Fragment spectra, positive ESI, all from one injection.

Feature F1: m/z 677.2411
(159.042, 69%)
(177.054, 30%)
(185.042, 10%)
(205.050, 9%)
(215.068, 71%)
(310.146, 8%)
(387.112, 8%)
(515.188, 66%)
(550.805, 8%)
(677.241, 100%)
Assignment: Mass differences fit C6H10O5 to 515.188. Ion C31H42NaO15+, likely [M+Na]+ of C31H42O15; structure open. Another ion of the same compound would help confirm this. Estimated probability 0.80. Observed at 2.7 min.

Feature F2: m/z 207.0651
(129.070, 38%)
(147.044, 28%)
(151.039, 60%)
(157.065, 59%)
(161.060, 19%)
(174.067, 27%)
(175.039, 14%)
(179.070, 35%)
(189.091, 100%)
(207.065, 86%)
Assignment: Mass differences fit CO to 179.070, CH4O to 175.039, CH2O2 to 161.060, C2H4O2 to 147.044. Peaks explained: 179.070 C10H11O3+, 151.039 C8H7O3+, 129.070 C10H9+. Ion formula probably C11H11O4+. Estimated probability 0.84. Observed at 2.7 min.
Ranked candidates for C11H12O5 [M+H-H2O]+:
- 4-(4-hydroxy-3-methoxyphenyl)-4-oxobutanoic acid, COc1cc(C(=O)CCC(=O)O)ccc1O: 21%
- other: 79%

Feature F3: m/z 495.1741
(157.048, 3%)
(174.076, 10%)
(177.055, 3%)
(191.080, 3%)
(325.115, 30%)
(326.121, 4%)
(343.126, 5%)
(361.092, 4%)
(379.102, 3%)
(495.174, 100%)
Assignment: Ion C24H28N2NaO8+, likely [M+Na]+ of C24H28N2O8; structure open. Another ion of the same compound would help confirm this. Estimated probability 0.76. Observed at 2.8 min.

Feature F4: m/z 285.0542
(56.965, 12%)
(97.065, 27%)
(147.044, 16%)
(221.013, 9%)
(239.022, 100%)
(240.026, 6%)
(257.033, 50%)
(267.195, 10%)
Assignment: Reads as metal adduct ion. Estimated probability 0.52. Observed at 2.6 min.

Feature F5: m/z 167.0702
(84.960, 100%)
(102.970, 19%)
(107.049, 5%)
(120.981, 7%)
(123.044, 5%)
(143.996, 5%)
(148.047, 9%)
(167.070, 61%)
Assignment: Main product ions: 123.044 C7H7O2+, 107.049 C7H7O+. Ion C9H11O3+, likely [M+H]+ of C9H10O3; structure open. Much of the strong signal is not assigned to this ion. Observed at 2.8 min.

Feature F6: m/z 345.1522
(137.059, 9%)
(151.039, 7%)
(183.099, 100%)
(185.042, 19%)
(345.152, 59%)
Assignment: Mass differences fit C6H10O5 to 183.099. Ion formula probably C14H26NaO8+. Estimated probability 0.88. Observed at 2.7 min.

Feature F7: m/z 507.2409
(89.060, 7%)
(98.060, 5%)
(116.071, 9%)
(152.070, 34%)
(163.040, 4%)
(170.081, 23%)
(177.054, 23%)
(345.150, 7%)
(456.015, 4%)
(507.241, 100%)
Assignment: By mass alone: 170.081 C8H12NO3+, 152.070 C8H10NO2+, 116.071 C5H10NO2+. Tentative formulas, best first: C30H36ClN2O3+ 0.17. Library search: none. Observed at 2.6 min.

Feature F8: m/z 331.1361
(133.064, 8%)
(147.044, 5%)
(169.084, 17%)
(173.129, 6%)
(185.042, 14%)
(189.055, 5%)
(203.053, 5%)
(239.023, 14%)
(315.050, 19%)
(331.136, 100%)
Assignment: Mass differences fit C6H10O5 to 169.084. By mass alone: 173.129 C8H17N2O2+. No formula scored well. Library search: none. Observed at 2.6 min.

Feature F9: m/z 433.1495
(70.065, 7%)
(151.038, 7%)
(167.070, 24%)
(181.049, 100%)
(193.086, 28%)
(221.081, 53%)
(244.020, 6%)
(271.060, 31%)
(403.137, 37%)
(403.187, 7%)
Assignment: Ion formula probably C22H25O9+. Estimated probability 0.77. Observed at 2.8 min.

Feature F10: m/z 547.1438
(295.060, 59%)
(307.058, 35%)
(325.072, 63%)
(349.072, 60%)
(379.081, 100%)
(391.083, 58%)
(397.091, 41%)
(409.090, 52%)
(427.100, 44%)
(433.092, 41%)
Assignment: No formula scored well. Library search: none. Observed at 2.8 min.

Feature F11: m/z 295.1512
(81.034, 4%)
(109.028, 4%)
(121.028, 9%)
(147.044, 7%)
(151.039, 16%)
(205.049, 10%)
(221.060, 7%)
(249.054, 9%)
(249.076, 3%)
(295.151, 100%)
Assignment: Ion formula probably C14H24NaO5+. Another ion of the same compound would help confirm this. Estimated probability 0.72. Observed at 2.6 min.

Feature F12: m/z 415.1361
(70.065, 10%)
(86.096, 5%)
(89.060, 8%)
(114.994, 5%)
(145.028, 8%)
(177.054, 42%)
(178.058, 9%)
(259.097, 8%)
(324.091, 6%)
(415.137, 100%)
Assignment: By mass alone: 89.060 C4H9O2+, 86.096 C5H12N+, 70.065 C4H8N+. Often a marker: 89.060 (polyethylene glycol unit), 70.065 (proline immonium); isomers are possible. No formula scored well. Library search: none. Observed at 2.7 min.

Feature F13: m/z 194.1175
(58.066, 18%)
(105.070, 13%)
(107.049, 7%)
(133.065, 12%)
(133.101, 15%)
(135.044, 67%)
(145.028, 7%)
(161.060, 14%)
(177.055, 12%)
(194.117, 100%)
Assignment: Mass differences fit C3H9N to 135.044. Ion C11H16NO2+, likely [M+H]+ of C11H15NO2; structure open. Estimated probability 0.80. Observed at 2.8 min.

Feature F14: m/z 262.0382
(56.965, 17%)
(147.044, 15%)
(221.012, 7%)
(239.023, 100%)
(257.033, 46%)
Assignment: Reads as metal adduct ion. Estimated probability 0.54. Observed at 2.6 min.

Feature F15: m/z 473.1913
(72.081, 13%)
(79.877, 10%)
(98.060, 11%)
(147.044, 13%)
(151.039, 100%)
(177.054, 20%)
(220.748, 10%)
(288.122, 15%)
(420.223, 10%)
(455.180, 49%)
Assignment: Mass differences fit H2O to 455.180. Peaks explained: 455.180 C24H27N2O7+, 288.122 C16H18NO4+, 177.054 C10H9O3+, 151.039 C8H7O3+. Ion C24H29N2O8+, likely [M+H]+ of C24H28N2O8; structure open. Estimated probability 0.82. Observed at 2.7 min.

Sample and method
Source given for the study: C57BL/6N
Acquired on: Q Exactive
Sample: extract: methanol-water (1:1); latitude and longitude as deposited: 42.06 N, 87.67 W; time: post stress; method: C18 reverse phase, positive mode, Q Exactive; material: rodent bedding
Title: ONR Primary - Stool
